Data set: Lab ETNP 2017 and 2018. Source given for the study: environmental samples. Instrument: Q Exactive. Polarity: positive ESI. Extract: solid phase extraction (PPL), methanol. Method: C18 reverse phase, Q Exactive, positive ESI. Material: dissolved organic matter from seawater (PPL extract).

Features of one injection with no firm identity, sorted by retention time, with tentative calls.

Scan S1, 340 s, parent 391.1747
149.0235 100 C8H5O3+
167.0340 10 C8H7O4+
173.0964 3
267.1382 3
281.1540 4
299.1281 3
299.1645 4 C19H23O3+ (C2H4O4 lost)
309.1487 3
327.1596 6 C20H23O4+ (CH2O2 + H2O lost)
345.1714 3
355.1543 5 C21H23O5+ (2 H2O lost)
373.1216 6
373.1666 8
391.1751 26 C21H27O7+ precursor
What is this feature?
C21H27O7+; most likely C21H26O7 as [M+H]+. No structure assigned. Confidence 0.76.
Structure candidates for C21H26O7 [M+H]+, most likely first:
Salvinorin B, COC(=O)C1CC(O)C(=O)C2C1(C)CCC1C(=O)OC(c3ccoc3)CC12C (0.24)
C=C1CC23CC1(O)CCC2C12C=COC(O1)C(C)(C(=O)OC)C2C3C(=O)OC (0.10)
CCOC(=O)C1CC(O)CC2C1C1CC3(OC(c4ccoc4)CC23C)C(=O)O1 (0.06)
not listed (0.60)

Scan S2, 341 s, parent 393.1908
157.1012 39 C12H13+
187.1117 32 C13H15O+
199.1121 29 C14H15O+
241.1221 42 C16H17O2+
255.1382 50 C17H19O2+
269.1189 38
269.1535 37 C18H21O2+
283.1335 50 C18H19O3+
285.1488 29 C18H21O3+
287.1283 35 C17H19O4+
301.1440 41 C18H21O4+ (C3H8O3 lost)
311.1282 49 C19H19O4+ (C2H10O3 lost)
311.1647 33 C20H23O3+ (CH6O4 lost)
329.1388 80 C19H21O5+ (C2H8O2 lost)
329.1752 49 C20H25O4+ (CH2O2 + H2O lost)
331.1528 31
347.1496 57 C19H23O6+ (C2H6O lost)
357.1329 60
357.1702 48 C21H25O5+ (2 H2O lost)
375.1437 94
375.1830 57
393.1919 100 C21H29O7+ precursor
What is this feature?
Tentative composition C21H29O7+. Confidence 0.84.

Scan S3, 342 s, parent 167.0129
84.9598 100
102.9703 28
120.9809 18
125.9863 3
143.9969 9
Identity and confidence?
Likely inorganic or metal-containing ion. Confidence 0.80.

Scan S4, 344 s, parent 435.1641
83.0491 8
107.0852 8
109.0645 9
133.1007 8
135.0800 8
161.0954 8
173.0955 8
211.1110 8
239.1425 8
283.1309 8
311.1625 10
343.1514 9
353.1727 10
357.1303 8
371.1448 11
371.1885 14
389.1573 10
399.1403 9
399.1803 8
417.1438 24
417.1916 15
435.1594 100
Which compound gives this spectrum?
Low-mass fragments fit 109.0645 C7H9O+, 107.0852 C8H11+, 83.0491 C5H7O+.

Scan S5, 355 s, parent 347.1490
145.1013 8 C11H13+
157.1015 11 C12H13+
159.1171 10 C12H15+
171.1171 9 C13H15+
187.1114 9 C13H15O+
195.1168 8 C15H15+
197.1325 8 C15H17+
199.1114 9 C14H15O+
213.1275 9 C15H17O+
241.1223 13 C16H17O2+
255.1377 17 C17H19O2+ (C2H4O4 lost)
269.1163 8
283.1360 16
283.1683 13
287.1649 10
301.1438 22 C18H21O4+ (CH2O2 lost)
301.1809 14
311.1279 8 C19H19O4+ (2 H2O lost)
311.1645 15
329.1389 23 C19H21O5+ (H2O lost)
329.1757 17
347.1480 100 C19H23O6+ precursor
Annotation?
C19H23O6+; most likely C19H22O6 as [M+H]+. No structure assigned. Confidence 0.77.
Structure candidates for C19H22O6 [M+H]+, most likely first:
Gibberellic acid, C=C1CC23CC1(O)CCC2C12C=CC(O)C(C)(C(=O)O1)C2C3C(=O)O (0.08)
Ponalactone A, CC(C)C1OC(=O)C=C2C1=CC1OC(=O)C3(C)C(O)C4OC4C2(C)C13 (0.06)
not listed (0.86)

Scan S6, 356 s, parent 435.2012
83.0494 49 C5H7O+
109.0649 53 C7H9O+
133.1012 46 C10H13+
135.0804 51 C9H11O+
157.1017 47 C12H13+
165.0913 48 C10H13O2+
173.0964 61 C12H13O+
189.0911 46 C12H13O2+
239.1438 49 C17H19O+
297.1489 52 C19H21O3+
311.1648 52 C20H23O3+
315.1580 50
325.1430 57 C20H21O4+
325.1804 60 C21H25O3+
343.1553 65 C20H23O5+ (C3H8O3 lost)
353.1752 70 C22H25O4+ (CH6O4 lost)
371.1458 72
371.1863 66 C22H27O5+ (CH2O2 + H2O lost)
389.1602 56 C21H25O7+ (C2H6O lost)
399.1841 65
417.1444 100
417.1997 92
Identity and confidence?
C23H31O8+; most likely C23H30O8 as [M+H]+. No structure assigned. This scan alone may not settle the call. Confidence 0.77.

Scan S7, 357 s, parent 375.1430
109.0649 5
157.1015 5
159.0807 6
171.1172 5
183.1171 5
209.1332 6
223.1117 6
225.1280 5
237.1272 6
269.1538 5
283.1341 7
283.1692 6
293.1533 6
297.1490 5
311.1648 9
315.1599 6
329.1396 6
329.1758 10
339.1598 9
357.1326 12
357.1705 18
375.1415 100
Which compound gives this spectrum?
Precursor loses H2O to 357.1326. Low-mass fragments fit 171.1172 C13H15+, 157.1015 C12H13+, 109.0649 C7H9O+.

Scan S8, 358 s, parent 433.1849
105.0701 8 C8H9+
107.0856 8 C8H11+
109.0649 10 C7H9O+
119.0858 7 C9H11+
121.0649 7 C8H9O+
131.0854 7 C10H11+
133.1013 7 C10H13+
135.0807 9 C9H11O+
147.0805 8 C10H11O+
159.0810 7 C11H11O+
183.1168 8 C14H15+
211.1128 7 C15H15O+
263.1432 8 C19H19O+
309.1492 11 C20H21O3+
323.1646 8 C21H23O3+
327.1598 8 C20H23O4+
369.1698 13 C22H25O5+ (CH2O2 + H2O lost)
371.1841 7
387.1823 9
397.1664 9
415.1755 29 C23H27O7+ (H2O lost)
433.1860 100 C23H29O8+ precursor
Annotation?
C23H29O8+; most likely C23H28O8 as [M+H]+. No structure assigned. This scan alone may not settle the call. Confidence 0.75.
Structure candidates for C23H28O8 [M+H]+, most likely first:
CC1(C)OC(=O)C=CC2(C)C1CC(=O)C1(C)C2CCC2(C)C(C(=O)O)OC(=O)C3OC321 (0.12)
not listed (0.88)

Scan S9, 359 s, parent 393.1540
107.0857 11 C8H11+
171.1170 12 C13H15+
173.0961 12 C12H13O+
225.1291 11
255.1381 14 C17H19O2+
269.1179 11 C17H17O3+
269.1543 13 C18H21O2+
283.1337 17 C18H19O3+
283.1697 13
301.1438 16 C18H21O4+ (C2H4O4 lost)
311.1281 13 C19H19O4+ (CH6O4 lost)
311.1643 20
315.1599 14 C19H23O4+ (CH2O4 lost)
329.1448 20
329.1710 20
347.1478 18
347.1878 11
357.1328 16 C20H21O6+ (2 H2O lost)
357.1714 19
375.1432 30 C20H23O7+ (H2O lost)
375.1816 28
393.1525 100 C20H25O8+ precursor
What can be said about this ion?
Tentative composition C20H25O8+. Confidence 0.84.

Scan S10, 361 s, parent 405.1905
83.0494 12 C5H7O+
161.0965 10 C11H13O+
171.1174 11 C13H15+
183.1174 12 C14H15+
209.1332 12 C16H17+
211.1123 11 C15H15O+
267.1393 12 C18H19O2+
295.1331 14 C19H19O3+
295.1700 16 C20H23O2+
299.1649 11 C19H23O3+
313.1440 14 C19H21O4+ (C3H8O3 lost)
323.1646 18 C21H23O3+ (CH6O4 lost)
341.1384 14 C20H21O5+ (C2H8O2 lost)
341.1754 19 C21H25O4+ (CH2O2 + H2O lost)
351.1602 12 C22H23O4+ (3 H2O lost)
359.1447 17
359.1866 14 C21H27O5+ (CH2O2 lost)
369.1328 11
369.1713 18
387.1434 23
387.1869 33
405.1921 100 C22H29O7+ precursor
Identity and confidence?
C22H29O7+; most likely C22H28O7 as [M+H]+. No structure assigned. Confidence 0.82.

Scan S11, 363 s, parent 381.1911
159.1172 46 C12H15+
161.0961 44 C11H13O+
173.0959 46 C12H13O+
175.1115 44 C12H15O+
201.1275 49 C14H17O+
229.1231 76 C15H17O2+
243.1391 74 C16H19O2+
257.1170 62
271.1339 68 C17H19O3+
271.1662 52
285.1494 47 C18H21O3+ (C2H8O4 lost)
289.1436 62 C17H21O4+ (C3H8O3 lost)
299.1286 51 C18H19O4+ (C2H10O3 lost)
299.1649 71 C19H23O3+ (CH6O4 lost)
317.1391 99 C18H21O5+ (C2H8O2 lost)
317.1756 87 C19H25O4+ (CH2O2 + H2O lost)
327.1596 56 C20H23O4+ (3 H2O lost)
335.1502 71 C18H23O6+ (C2H6O lost)
345.1697 96 C20H25O5+ (2 H2O lost)
363.1404 100
363.1854 88
381.1909 87 C20H29O7+ precursor
Which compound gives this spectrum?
C20H29O7+; most likely C20H28O7 as [M+H]+. No structure assigned. Confidence 0.89.

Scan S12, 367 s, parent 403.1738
95.0493 6 C6H7O+
119.0857 7 C9H11+
145.1009 5 C11H13+
147.0807 4 C10H11O+
157.1013 6 C12H13+
159.1171 4 C12H15+
171.1174 5 C13H15+
175.1124 5 C12H15O+
195.1173 4 C15H15+
237.1275 5 C17H17O+
267.1386 5 C18H19O2+
269.1545 5 C18H21O2+
279.1396 5
283.1341 4 C18H19O3+
297.1502 6
321.1480 4 C21H21O3+ (CH6O4 lost)
339.1598 11 C21H23O4+ (CH2O2 + H2O lost)
341.1747 6 C21H25O4+ (CH2O3 lost)
357.1702 7 C21H25O5+ (CH2O2 lost)
385.1644 17 C22H25O6+ (H2O lost)
385.2046 5
403.1741 100 C22H27O7+ precursor
Best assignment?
Tentative composition C22H27O7+. This scan alone may not settle the call. Confidence 0.55.

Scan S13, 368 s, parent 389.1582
119.0857 5 C9H11+
171.1164 4 C13H15+
195.1174 4 C15H15+
209.1329 4 C16H17+
211.1116 4 C15H15O+
223.1484 4 C17H19+
227.1075 4 C15H15O2+
237.1273 4 C17H17O+
253.1586 4 C18H21O+
269.1530 4 C18H21O2+
283.1341 4 C18H19O3+
297.1481 6 C19H21O3+ (C2H4O4 lost)
325.1440 5 C20H21O4+ (CH2O2 + H2O lost)
325.1800 7
327.1588 5 C20H23O4+ (CH2O3 lost)
343.1540 8 C20H23O5+ (CH2O2 lost)
343.1913 5
345.1678 5
353.1762 5
371.1461 12
371.1881 9
389.1576 100 C21H25O7+ precursor
Best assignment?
Tentative composition C21H25O7+. This scan alone may not settle the call. Confidence 0.82.

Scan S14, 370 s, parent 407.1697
107.0857 9 C8H11+
119.0858 8 C9H11+
171.1166 10 C13H15+
187.1121 8 C13H15O+
255.1371 10
269.1539 9 C18H21O2+
283.1337 9 C18H19O3+
283.1702 8 C19H23O2+
297.1491 11 C19H21O3+
299.1646 8 C19H23O3+
315.1607 9
325.1443 12 C20H21O4+ (CH6O4 lost)
325.1801 8
343.1541 20 C20H23O5+ (CH2O2 + H2O lost)
343.1911 9
361.1644 14 C20H25O6+ (CH2O2 lost)
371.1472 13
371.1872 8
375.1429 9
389.1572 28
389.2083 11
407.1691 100 C21H27O8+ precursor
Annotation?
C21H27O8+; most likely C21H26O8 as [M+H]+. No structure assigned. Confidence 0.83.

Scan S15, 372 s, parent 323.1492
107.0857 28 C8H11+
145.1012 26 C11H13+
157.1015 25 C12H13+
159.1170 25 C12H15+
161.0965 25 C11H13O+
171.1173 26 C13H15+
173.1327 25 C13H17+
185.1329 26 C14H17+
189.1275 32 C13H17O+
203.1067 26 C13H15O2+
213.1280 31 C15H17O+
217.1229 39 C14H17O2+
231.1384 41 C15H19O2+ (C2H4O4 lost)
245.1178 28 C15H17O3+ (C2H6O3 lost)
259.1330 51 C16H19O3+ (CH2O2 + H2O lost)
259.1719 27
277.1443 55 C16H21O4+ (CH2O2 lost)
287.1284 31 C17H19O4+ (2 H2O lost)
287.1649 38
305.1391 100 C17H21O5+ (H2O lost)
305.1752 52
323.1488 96 C17H23O6+ precursor
Best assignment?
C17H23O6+; most likely C17H22O6 as [M+H]+. No structure assigned. Confidence 0.90.

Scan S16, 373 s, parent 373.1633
95.0491 3 C6H7O+
105.0700 3 C8H9+
107.0858 3 C8H11+
131.0853 2 C10H11+
157.1017 3 C12H13+
159.1174 3 C12H15+
197.1328 2 C15H17+
211.1122 3 C15H15O+
223.1121 2 C16H15O+
253.1590 2 C18H21O+
281.1539 4 C19H21O2+ (H5NaO4 lost)
309.1492 4
309.1852 3
311.1622 3 C18H24NaO3+ (CH2O3 lost)
327.1597 6
327.1950 3
332.1526 3
338.1314 3
338.1668 3
355.1530 17 C19H24NaO5+ (H2O lost)
355.1919 5
373.1633 100 C19H26NaO6+ precursor
Best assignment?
Tentative composition C19H26NaO6+. This scan alone may not settle the call. Confidence 0.81.

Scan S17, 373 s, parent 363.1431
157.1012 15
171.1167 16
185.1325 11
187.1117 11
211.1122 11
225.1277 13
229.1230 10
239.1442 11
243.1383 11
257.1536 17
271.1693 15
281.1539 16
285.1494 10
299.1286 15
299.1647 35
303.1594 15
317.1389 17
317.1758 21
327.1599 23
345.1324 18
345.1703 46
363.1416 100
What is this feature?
Precursor loses H2O to 345.1324, CH2O2 to 317.1389, C6H8O6 to 187.1117. Low-mass fragments fit 171.1167 C13H15+, 157.1012 C12H13+.

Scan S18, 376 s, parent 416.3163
107.0858 2 C8H11+
160.1123 5 C11H14N+
184.1124 2 C13H14N+
186.1279 24 C13H16N+
188.1439 3 C13H18N+
212.1442 3 C15H18N+
226.1595 11 C16H20N+
228.1757 2 C16H22N+
317.1754 2
335.1494 2
335.1874 2
345.1700 2
353.1609 2
363.1449 2
363.1808 3
375.1403 4
375.1803 3
380.2970 2
381.1508 3
381.1930 3
398.3083 2
416.3176 100 C26H42NO3+ precursor
Annotation?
C26H42NO3+; most likely C26H41NO3 as [M+H]+. No structure assigned. Confidence 0.70.

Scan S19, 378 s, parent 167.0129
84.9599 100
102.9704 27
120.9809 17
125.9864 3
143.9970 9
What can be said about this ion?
Likely inorganic or metal-containing ion. Confidence 0.80.

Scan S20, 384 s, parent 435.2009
93.0700 14 C7H9+
95.0857 16 C7H11+
107.0858 23 C8H11+
121.1012 17 C9H13+
123.0806 17 C8H11O+
133.1013 16 C10H13+
135.0809 17 C9H11O+
145.1012 17 C11H13+
159.0810 17 C11H11O+
171.1169 15 C13H15+
199.1115 15 C14H15O+
283.1335 15 C18H19O3+
325.1801 17 C21H25O3+
353.1739 25
371.1482 15 C21H23O6+ (C2H8O2 lost)
371.1865 29 C22H27O5+ (CH2O2 + H2O lost)
381.1695 16 C23H25O5+ (3 H2O lost)
389.1966 17 C22H29O6+ (CH2O2 lost)
399.1790 27
417.1508 19
417.1951 35
435.2039 100 C23H31O8+ precursor
Which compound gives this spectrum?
C23H31O8+; most likely C23H30O8 as [M+H]+. No structure assigned. Confidence 0.80.

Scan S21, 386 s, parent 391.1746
149.0235 100 C8H5O3+
167.0341 11 C8H7O4+
299.1642 3
327.1595 5 C20H23O4+ (CH2O2 + H2O lost)
345.1704 4 C20H25O5+ (CH2O2 lost)
355.1539 4 C21H23O5+ (2 H2O lost)
373.1645 7 C21H25O6+ (H2O lost)
391.1742 32 C21H27O7+ precursor
Annotation?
C21H27O7+; most likely C21H26O7 as [M+H]+. No structure assigned. Confidence 0.82.

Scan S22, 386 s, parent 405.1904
109.0653 7 C7H9O+
133.1017 9 C10H13+
145.1022 8 C11H13+
157.1022 9 C12H13+
197.1336 8 C15H17+
223.1128 8 C16H15O+
225.1286 8 C16H17O+
253.1239 7
267.1394 7
281.1553 11
295.1704 10 C20H23O2+
299.1660 9
313.1802 8 C20H25O3+ (C2H4O4 lost)
323.1652 11 C21H23O3+ (CH6O4 lost)
341.1392 8 C20H21O5+ (C2H8O2 lost)
341.1761 20 C21H25O4+ (CH2O2 + H2O lost)
359.1859 13 C21H27O5+ (CH2O2 lost)
361.1641 8 C20H25O6+ (C2H4O lost)
369.1718 12
387.1432 16
387.1853 24
405.1912 100 C22H29O7+ precursor
What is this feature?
C22H29O7+; most likely C22H28O7 as [M+H]+. No structure assigned. Confidence 0.83.
